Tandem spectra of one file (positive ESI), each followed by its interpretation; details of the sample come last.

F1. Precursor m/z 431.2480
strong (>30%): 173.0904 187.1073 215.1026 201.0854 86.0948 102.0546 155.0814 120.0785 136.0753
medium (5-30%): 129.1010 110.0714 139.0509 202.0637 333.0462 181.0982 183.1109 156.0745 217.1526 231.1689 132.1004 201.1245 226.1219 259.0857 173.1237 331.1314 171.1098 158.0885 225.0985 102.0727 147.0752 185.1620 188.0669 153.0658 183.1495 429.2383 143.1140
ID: By mass alone: 147.0752 C5H11N2O3+, 102.0546 C4H8NO2+. No confident formula. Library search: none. Retention 2.6 min.

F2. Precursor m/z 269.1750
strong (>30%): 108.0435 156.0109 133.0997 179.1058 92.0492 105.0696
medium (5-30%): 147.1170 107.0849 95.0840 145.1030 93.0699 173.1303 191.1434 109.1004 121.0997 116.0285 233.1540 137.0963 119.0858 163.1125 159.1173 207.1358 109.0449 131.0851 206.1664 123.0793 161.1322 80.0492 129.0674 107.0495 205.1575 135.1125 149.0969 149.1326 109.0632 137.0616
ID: Tentative composition C15H25O4+. Retention 2.7 min.

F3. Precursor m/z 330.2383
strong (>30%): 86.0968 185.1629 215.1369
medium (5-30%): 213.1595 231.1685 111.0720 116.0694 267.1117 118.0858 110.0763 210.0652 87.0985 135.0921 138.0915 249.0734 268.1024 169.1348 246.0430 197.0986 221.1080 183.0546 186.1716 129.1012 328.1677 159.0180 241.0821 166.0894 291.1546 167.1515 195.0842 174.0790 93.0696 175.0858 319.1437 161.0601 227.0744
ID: Tentative composition C16H32N3O4+. Retention 2.8 min.

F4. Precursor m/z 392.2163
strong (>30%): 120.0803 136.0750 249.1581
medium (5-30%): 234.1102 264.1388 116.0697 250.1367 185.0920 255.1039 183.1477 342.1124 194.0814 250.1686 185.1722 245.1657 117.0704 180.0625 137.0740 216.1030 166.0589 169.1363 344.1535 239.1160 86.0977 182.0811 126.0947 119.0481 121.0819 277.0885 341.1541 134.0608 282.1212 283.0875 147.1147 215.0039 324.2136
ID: By mass alone: 117.0704 C9H9+, 116.0697 C5H10NO2+, 86.0977 C5H12N+. No confident formula. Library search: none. Retention 2.6 min.

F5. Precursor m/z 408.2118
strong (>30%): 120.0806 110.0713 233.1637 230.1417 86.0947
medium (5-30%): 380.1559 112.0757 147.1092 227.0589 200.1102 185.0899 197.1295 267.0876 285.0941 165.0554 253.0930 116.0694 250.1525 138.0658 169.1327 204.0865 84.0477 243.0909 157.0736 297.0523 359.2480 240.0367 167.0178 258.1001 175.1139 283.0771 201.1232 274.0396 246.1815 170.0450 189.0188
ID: Ion C20H30N3O6+, likely [M+H]+ of C20H29N3O6; structure open. A better scan would help confirm this. Confidence 0.90. Retention 2.6 min.
Possible structures for C20H29N3O6 [M+H]+ (probability): 6% Leu-Phe-Glu, CC(C)CC(N)C(=O)NC(Cc1ccccc1)C(=O)NC(CCC(=O)O)C(=O)O; 5% Phe-Leu-Glu, CC(C)CC(NC(=O)C(N)Cc1ccccc1)C(=O)NC(CCC(=O)O)C(=O)O; 89% something else
Assigned peaks: 267.0876: C13H15O6+; 246.1815: C11H24N3O3+; 233.1637: C14H21N2O+; 204.0865: C8H14NO5+; 201.1232: C9H17N2O3+; 197.1295: C10H17N2O2+; 170.0450: C7H8NO4+; 169.1327: C9H17N2O+; 165.0554: C9H9O3+; 138.0658: C6H8N3O+; 120.0806: C8H10N+; 116.0694: C5H10NO2+; 112.0757: C6H10NO+; 110.0713: C5H8N3+

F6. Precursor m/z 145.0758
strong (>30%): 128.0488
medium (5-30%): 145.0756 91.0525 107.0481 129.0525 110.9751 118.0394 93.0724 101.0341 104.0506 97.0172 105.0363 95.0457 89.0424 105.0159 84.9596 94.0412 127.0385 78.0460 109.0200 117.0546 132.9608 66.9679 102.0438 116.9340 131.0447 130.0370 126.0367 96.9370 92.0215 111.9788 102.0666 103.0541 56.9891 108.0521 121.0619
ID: Ion C9H9N2+, likely [M+H]+ of C9H8N2; structure open. Some main peaks are unassigned, so the spectrum may be mixed. Retention 2.9 min.

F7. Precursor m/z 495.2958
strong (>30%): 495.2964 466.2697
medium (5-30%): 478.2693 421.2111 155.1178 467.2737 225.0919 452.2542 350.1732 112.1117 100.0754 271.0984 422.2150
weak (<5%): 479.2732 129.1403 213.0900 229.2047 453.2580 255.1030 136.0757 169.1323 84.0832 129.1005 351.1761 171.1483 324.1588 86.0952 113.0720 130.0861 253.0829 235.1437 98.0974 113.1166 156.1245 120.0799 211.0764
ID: Ion C28H39N4O4+, likely [M+H]+ of C28H38N4O4; structure open. Class: Macrolactams. Confidence 0.74. Retention 2.8 min.
Possible structures for C28H38N4O4 [M+H]+ (probability): 17% O=C1CC2NCCCNCCCCN(CCCN1)C(=O)CCc1ccc(O)c(c1)Oc1ccc2cc1 (in silico); 83% something else
Assigned peaks: 495.2964: C28H39N4O4+ precursor; 478.2693: C28H36N3O4+ (NH3 lost); 466.2697: C27H36N3O4+ (CH3N lost); 452.2542: C26H34N3O4+ (C2H5N lost); 421.2111: C25H29N2O4+ (C3H10N2 lost); 350.1732: C22H24NO3+; 324.1588: C20H22NO3+; 255.1030: C16H15O3+; 235.1437: C13H19N2O2+; 225.0919: C15H13O2+; 213.0900: C14H13O2+; 211.0764: C14H11O2+; 171.1483: C9H19N2O+; 169.1323: C9H17N2O+; 155.1178: C8H15N2O+; 136.0757: C8H10NO+; 130.0861: C6H12NO2+; 120.0799: C8H10N+; 113.0720: C5H9N2O+; 112.1117: C7H14N+; 100.0754: C5H10NO+; 98.0974: C6H12N+; 86.0952: C5H12N+

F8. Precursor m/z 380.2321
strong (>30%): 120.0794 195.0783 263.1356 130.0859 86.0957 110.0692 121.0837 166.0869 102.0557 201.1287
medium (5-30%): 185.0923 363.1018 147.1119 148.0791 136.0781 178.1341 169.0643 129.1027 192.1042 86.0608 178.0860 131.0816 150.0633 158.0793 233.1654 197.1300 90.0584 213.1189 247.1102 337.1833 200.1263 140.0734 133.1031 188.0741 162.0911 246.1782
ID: By mass alone: 147.1119 C6H15N2O2+, 102.0557 C4H8NO2+, 86.0957 C5H12N+, 86.0608 C4H8NO+. Possible markers: 86.0957 (leucine or isoleucine immonium). No confident formula. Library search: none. Retention 2.7 min.

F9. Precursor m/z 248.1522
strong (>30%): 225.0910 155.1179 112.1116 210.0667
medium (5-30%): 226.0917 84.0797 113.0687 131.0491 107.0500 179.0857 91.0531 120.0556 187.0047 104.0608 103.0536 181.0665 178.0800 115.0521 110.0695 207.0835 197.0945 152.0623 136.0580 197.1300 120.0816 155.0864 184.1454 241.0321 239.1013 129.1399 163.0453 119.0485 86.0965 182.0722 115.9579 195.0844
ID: By mass alone: 112.1116 C7H14N+, 86.0965 C5H12N+, 84.0797 C5H10N+. Possible markers: 84.0797 (lysine or pipecolate immonium). No confident formula. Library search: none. Retention 2.8 min.

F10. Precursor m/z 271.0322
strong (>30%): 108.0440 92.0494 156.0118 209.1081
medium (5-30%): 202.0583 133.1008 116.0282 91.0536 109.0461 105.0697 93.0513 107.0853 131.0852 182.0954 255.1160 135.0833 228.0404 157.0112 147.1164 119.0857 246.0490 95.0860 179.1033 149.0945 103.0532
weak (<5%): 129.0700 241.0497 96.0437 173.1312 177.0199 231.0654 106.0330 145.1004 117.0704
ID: [M+H]+ of C9H10N4O2S2, probably sulfamethizole, Cc1nnc(NS(=O)(=O)c2ccc(N)cc2)s1. Class: Benzene and substituted derivatives. Confidence 0.79. Retention 2.7 min.
Possible structures for C9H10N4O2S2 [M+H]+ (probability): 79% sulfamethizole, Cc1nnc(NS(=O)(=O)c2ccc(N)cc2)s1; 3% Cc1nsc(NS(=O)(=O)c2ccc(N)cc2)n1; 18% something else
Assigned peaks: 156.0118: C6H6NO2S+ from *S(=O)(=O)c1ccc(N)cc1; 116.0282: C3H6N3S+; 108.0440: C6H6NO+; 106.0330: C3H8NOS+; 96.0437: C5H6NO+; 95.0860: C7H11+; 92.0494: C6H6N+ from *c1ccc(N)cc1; 91.0536: C7H7+

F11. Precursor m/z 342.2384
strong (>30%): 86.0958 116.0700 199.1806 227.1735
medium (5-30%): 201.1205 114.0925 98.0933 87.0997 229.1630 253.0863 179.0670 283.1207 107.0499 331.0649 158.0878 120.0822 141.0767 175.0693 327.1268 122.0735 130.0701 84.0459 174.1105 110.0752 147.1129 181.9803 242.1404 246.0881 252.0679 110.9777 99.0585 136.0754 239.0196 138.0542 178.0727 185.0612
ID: Tentative composition C17H32N3O4+. Confidence 0.58. Retention 2.7 min.
Possible structures for C17H31N3O4 [M+H]+ (probability): 15% Leu-Ile-Pro, CCC(C)C(NC(=O)C(N)CC(C)C)C(=O)N1CCCC1C(=O)O; 13% Leu-Leu-Pro, CC(C)CC(N)C(=O)NC(CC(C)C)C(=O)N1CCCC1C(=O)O; 12% Ile-Ile-Pro, CCC(C)C(N)C(=O)NC(C(=O)N1CCCC1C(=O)O)C(C)CC; 11% Ile-Leu-Pro, CCC(C)C(N)C(=O)NC(CC(C)C)C(=O)N1CCCC1C(=O)O; 49% something else
Assigned peaks: 242.1404: C12H20NO4+; 227.1735: C12H23N2O2+; 199.1806: C11H23N2O+; 185.0612: C12H9O2+; 147.1129: C6H15N2O2+; 138.0542: C7H8NO2+; 136.0754: C8H10NO+; 116.0700: C5H10NO2+; 114.0925: C6H12NO+; 107.0499: C7H7O+; 86.0958: C5H12N+

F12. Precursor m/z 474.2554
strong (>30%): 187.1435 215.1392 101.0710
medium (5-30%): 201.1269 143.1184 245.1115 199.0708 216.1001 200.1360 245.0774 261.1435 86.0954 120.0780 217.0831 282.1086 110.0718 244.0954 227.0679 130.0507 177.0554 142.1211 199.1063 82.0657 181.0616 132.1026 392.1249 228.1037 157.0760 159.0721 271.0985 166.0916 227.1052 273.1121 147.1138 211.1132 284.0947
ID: By mass alone: 132.1026 C6H14NO2+, 101.0710 C4H9N2O+, 86.0954 C5H12N+, 82.0657 C5H8N+. Possible markers: 86.0954 (leucine or isoleucine immonium). No confident formula. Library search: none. Retention 2.6 min.

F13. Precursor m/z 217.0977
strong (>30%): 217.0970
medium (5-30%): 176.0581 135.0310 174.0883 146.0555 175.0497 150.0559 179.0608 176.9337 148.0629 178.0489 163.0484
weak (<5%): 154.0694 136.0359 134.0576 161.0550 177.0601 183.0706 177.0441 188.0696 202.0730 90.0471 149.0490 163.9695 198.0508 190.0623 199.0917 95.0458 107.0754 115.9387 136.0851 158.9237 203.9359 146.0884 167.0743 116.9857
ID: Ion C12H13N2O2+, likely [M+H]+ of C12H12N2O2; structure open. Retention 2.6 min.

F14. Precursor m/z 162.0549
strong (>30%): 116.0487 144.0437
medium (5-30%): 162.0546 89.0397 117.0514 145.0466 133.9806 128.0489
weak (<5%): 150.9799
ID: Ion C9H8NO2+, likely [M+H]+ of C9H7NO2; structure open. Class: Quinolines and derivatives. A better scan would help confirm this. Confidence 0.93. Retention 2.5 min.
Possible structures for C9H7NO2 [M+H]+ (probability): 12% 2,8-Quinolinediol, O=c1ccc2cccc(O)c2[nH]1; 4% quinoline-2,6-diol, Oc1ccc2nc(O)ccc2c1; 4% Quinoline-4,8-diol, Oc1ccnc2c(O)cccc12; 80% something else
Assigned peaks: 162.0546: C9H8NO2+ precursor; 144.0437: C9H6NO+ (H2O lost); 116.0487: C8H6N+ (CH2O2 lost); 89.0397: C7H5+ (C2H3NO2 lost)

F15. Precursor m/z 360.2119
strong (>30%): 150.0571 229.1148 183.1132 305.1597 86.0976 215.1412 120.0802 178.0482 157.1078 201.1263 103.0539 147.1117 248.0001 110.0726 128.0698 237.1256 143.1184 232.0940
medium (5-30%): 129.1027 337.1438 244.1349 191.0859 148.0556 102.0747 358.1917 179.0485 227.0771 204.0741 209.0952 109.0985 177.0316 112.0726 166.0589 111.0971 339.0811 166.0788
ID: Ion C16H30N3O6+, likely [M+H]+ of C16H29N3O6; structure open. A better scan would help confirm this. Confidence 0.80. Retention 2.6 min.
Assigned peaks: 244.1349: C15H18NO2+; 201.1263: C14H17O+; 191.0859: C15H11+; 183.1132: C9H15N2O2+; 179.0485: C13H7O+; 147.1117: C6H15N2O2+; 143.1184: C7H15N2O+; 129.1027: C6H13N2O+; 128.0698: C6H10NO2+; 120.0802: C8H10N+; 103.0539: C8H7+; 86.0976: C5H12N+

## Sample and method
Organism or sample type: Mus musculus
MS platform: maXis
Run details: method: C18 reverse phase, positive ESI LC-MS/MS; material: feces; treatment stage: Treatment; treatment: pHMO in drinking water; time: day of treatment: d4
